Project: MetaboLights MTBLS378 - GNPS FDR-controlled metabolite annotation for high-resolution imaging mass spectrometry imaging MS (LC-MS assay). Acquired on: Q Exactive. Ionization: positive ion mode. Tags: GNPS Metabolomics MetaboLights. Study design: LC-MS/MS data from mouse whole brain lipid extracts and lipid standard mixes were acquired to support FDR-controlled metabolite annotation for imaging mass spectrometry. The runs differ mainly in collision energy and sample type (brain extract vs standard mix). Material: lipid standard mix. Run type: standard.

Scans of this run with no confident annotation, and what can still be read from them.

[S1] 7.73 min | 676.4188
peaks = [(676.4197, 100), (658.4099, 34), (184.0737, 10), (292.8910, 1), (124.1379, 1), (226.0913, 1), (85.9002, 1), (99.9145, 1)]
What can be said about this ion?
Ranked ion formulas (unconfirmed): C34H63NO10P+ 0.28; C36H58N3O9+ 0.22; C39H59NNaO7+ 0.18. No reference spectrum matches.

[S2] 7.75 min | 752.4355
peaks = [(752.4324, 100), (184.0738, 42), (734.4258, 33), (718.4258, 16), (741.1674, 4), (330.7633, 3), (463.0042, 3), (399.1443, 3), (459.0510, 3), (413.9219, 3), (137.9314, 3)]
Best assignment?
Ranked ion formulas (unconfirmed): C34H68NNaO13P+ 0.44. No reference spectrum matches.

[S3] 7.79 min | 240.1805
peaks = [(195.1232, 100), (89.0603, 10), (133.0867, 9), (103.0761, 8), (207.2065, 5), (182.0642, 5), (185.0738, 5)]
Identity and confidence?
Ion C10H26NO5+, likely [M+NH4]+ of C10H22O5; structure open. Likely class: Organooxygen compounds.
Chance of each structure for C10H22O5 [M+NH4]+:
3,6,9,12-Tetraoxatetradecan-1-ol, CCOCCOCCOCCOCCO, p=36%
none of these, p=64%
Assigned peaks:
89.0603 C4H9O2+
103.0761 C5H11O2+
195.1232 C8H19O5+ loss of C2H7N

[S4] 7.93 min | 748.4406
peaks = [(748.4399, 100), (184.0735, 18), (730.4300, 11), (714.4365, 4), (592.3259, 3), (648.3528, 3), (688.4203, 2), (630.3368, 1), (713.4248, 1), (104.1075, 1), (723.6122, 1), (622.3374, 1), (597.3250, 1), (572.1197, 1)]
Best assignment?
Ranked ion formulas (unconfirmed): C37H67NO12P+ 0.53; C39H62N3O11+ 0.32. Top candidate: [M+H]+ of C37H66NO12P. Under C37H67NO12P+: fragment formulas: 730.4300 C37H65NO11P+, 688.4203 C35H63NO10P+, 648.3528 C31H55NO11P+, 592.3259 C28H51NO10P+, 104.1075 C5H14NO+. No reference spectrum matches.

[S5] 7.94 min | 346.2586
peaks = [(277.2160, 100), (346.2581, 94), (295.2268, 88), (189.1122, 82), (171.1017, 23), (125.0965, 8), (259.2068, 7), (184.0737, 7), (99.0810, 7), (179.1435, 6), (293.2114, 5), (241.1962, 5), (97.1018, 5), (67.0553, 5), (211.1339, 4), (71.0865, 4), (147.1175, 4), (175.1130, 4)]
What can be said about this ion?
Best ion formula, uncertain: C18H36NO5+.

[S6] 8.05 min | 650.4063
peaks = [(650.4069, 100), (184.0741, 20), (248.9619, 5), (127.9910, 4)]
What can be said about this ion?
Best ion formula, uncertain: C32H61NO10P+. Likely class: Glycerophospholipids.

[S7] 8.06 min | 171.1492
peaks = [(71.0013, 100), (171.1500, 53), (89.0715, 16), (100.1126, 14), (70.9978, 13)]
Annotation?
The ion is C9H19N2O+. A better scan would help confirm this. Much of the strong signal is not assigned to this ion.

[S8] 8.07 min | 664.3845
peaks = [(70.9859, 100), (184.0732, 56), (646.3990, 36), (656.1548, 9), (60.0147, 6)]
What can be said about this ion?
Best ion formula, uncertain: C32H59NO11P+.
